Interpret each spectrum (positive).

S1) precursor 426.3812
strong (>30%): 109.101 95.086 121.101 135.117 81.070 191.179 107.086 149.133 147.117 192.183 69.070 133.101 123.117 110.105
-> Ion formula probably C30H49O+. The selected precursor is its M+1 isotope peak. It comes off at 484 s.

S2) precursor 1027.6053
strong (>30%): 333.110 [C19H18NaO4+] 525.297 456.227 [C28H33NaO4+•]
medium (5-30%): 332.102 [C19H17NaO4+•] 457.235 [C28H34NaO4+] 401.172 [C24H26NaO4+] 277.047 [C15H10NaO4+] 413.172 [C25H26NaO4+] 289.047 [C16H10NaO4+] 387.156 [C23H24NaO4+] 317.078 [C18H14NaO4+]
weak (<5%): 331.094 388.163 373.140
-> C66H84NaO8+; most likely C33H42O4 as [2M+Na]+. No structure assigned. This ion alone may not settle the call. It comes off at 480 s.

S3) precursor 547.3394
strong (>30%): 547.342 [C28H52O8P+ precursor] 287.089 [C9H20O8P+] 347.162 [C16H28O6P+]
medium (5-30%): 410.206 411.215 [C18H36O8P+] 529.330 [C28H50O7P+] 395.185 339.121 [C13H24O8P+]
weak (<5%): 479.278 [C23H44O8P+] 389.248 341.138 81.070 [C6H9+] 95.086 [C7H11+] 409.201
-> C28H52O8P+; most likely C28H51O8P as [M+H]+. No structure assigned. A better scan would help confirm this. It comes off at 486 s.

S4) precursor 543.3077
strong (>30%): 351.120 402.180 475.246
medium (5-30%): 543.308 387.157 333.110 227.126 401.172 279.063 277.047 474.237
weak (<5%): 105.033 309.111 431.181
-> Precursor loses C5H8 to 475.246. It comes off at 485 s.

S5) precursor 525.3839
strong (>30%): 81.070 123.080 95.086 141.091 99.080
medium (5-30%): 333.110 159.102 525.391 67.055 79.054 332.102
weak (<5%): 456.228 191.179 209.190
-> Fragments with one fitting formula: 159.102 C8H15O3+, 141.091 C8H13O2+, 123.080 C8H11O+, 99.080 C6H11O+, 95.086 C7H11+, 81.070 C6H9+, 79.054 C6H7+, 67.055 C5H7+. It comes off at 489 s.

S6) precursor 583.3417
strong (>30%): 137.023 [C7H5O3+] 391.154 [C24H23O5+]
medium (5-30%): 95.086 [C7H11+] 583.341 [C38H47O5+ precursor] 447.217 [C28H31O5+] 69.070 [C5H9+] 135.117 121.101 81.070 [C6H9+] 107.086 [C8H11+] 321.076 [C19H13O5+] 93.070 [C7H9+] 171.117 [C13H15+] 109.101 [C8H13+]
-> Ion formula probably C38H47O5+. It comes off at 486 s.

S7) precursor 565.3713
strong (>30%): 565.371 [C30H54NaO8+ precursor] 407.277 [C22H40NaO5+] 339.178 [C16H28NaO6+]
medium (5-30%): 123.081 [C8H11O+] 181.084 [C8H14NaO3+] 95.086 [C7H11+] 141.091 [C8H13O2+] 281.175 [C16H25O4+] 81.070 [C6H9+]
weak (<5%): 127.037 [C4H8NaO3+] 269.099 [C11H18NaO6+] 331.093 99.080 [C6H11O+] 125.023 [C6H5O3+]
-> C30H54NaO8+; most likely C30H54O8 as [M+Na]+. No structure assigned. It comes off at 482 s.

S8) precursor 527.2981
strong (>30%): 425.266 [C25H38NaO4+]
medium (5-30%): 527.298 [C29H44NaO7+ precursor] 283.206 [C20H27O+] 145.101 [C11H13+] 173.132 [C13H17+] 159.117 [C12H15+] 131.086 [C10H11+] 95.086 [C7H11+] 93.070 [C7H9+] 81.070 [C6H9+] 265.196 [C20H25+] 157.101 [C12H13+] 407.254 [C25H36NaO3+] 105.070 [C8H9+]
-> C29H44NaO7+; most likely C29H44O7 as [M+Na]+. No structure assigned. A better scan would help confirm this. It comes off at 484 s.

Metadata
Source given for the study: environmental samples
Mass spectrometer: Q Exactive
Method: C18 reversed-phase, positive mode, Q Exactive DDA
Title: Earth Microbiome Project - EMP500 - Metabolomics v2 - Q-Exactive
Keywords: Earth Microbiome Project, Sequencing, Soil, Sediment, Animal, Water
